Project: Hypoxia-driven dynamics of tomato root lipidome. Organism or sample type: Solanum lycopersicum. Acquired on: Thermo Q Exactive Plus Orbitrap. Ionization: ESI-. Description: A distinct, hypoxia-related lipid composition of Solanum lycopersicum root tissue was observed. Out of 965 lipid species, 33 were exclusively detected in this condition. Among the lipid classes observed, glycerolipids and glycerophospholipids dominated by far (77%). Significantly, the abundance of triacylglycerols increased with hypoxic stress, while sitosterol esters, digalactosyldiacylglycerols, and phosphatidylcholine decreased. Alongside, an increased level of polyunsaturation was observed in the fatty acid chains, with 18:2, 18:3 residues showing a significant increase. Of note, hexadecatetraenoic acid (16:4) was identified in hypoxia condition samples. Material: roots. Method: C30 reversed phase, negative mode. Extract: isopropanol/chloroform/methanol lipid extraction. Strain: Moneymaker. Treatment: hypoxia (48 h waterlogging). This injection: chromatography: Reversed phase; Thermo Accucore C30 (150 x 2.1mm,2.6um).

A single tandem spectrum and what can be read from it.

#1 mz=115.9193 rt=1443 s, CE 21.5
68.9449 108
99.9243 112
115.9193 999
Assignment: Reads as inorganic or metal-containing ion. A better scan would help confirm this. Confidence 0.78.
